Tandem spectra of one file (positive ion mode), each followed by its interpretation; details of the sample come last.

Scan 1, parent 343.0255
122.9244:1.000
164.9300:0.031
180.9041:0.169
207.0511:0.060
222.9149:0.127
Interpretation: Reads as inorganic or metal-containing ion. (p = 0.65). Retention 46 s.

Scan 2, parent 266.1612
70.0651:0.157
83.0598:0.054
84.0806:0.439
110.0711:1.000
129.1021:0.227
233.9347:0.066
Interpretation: Ranked ion formulas (unconfirmed): C12H20N5O2+ 0.77. The first would be C12H19N5O2 as [M+H]+. Assuming C12H20N5O2+: main product ions: 129.1021 C6H13N2O+, 110.0711 C5H8N3+, 84.0806 C5H10N+, 83.0598 C4H7N2+, 70.0651 C4H8N+. Retention 44 s.

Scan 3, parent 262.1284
56.0493:0.109 <C3H6N+>
60.0806:0.060 <C3H10N+>
69.0333:0.051 <C4H5O+>
70.0649:0.220 <C4H8N+>
72.0805:0.194 <C4H10N+>
74.0598:0.146 <C3H8NO+>
84.0442:0.119 <C4H6NO+>
84.0805:1.000 <C5H10N+>
85.0282:0.044 <C4H5O2+>
85.0839:0.378
97.0282:0.051 <C5H5O2+>
120.0806:0.073 <C8H10N+>
126.0911:0.137 <C7H12NO+>
127.0946:0.181
128.0341:0.042 <C5H6NO3+>
129.1019:0.045
130.0498:0.047 <C5H8NO3+>
130.0862:0.051 <C6H12NO2+>
139.0867:0.049
145.0970:0.072
198.1126:0.051 <C10H16NO3+ loss of CH2O2 + H2O>
216.1233:0.062 <C10H18NO4+ loss of CH2O2>
Interpretation: Ion C11H20NO6+, likely [M+H]+ of C11H19NO6; structure open. Likely class: Carboxylic acids and derivatives. (p = 0.77). Retention 66 s.

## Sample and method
Source: Amycolatopsis japonicum
MS platform: Orbitrap ID-X
Preparation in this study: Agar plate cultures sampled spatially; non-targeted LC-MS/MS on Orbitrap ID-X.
Setting: agar plate
Genotype: EDDS gene deletion mutant
Project: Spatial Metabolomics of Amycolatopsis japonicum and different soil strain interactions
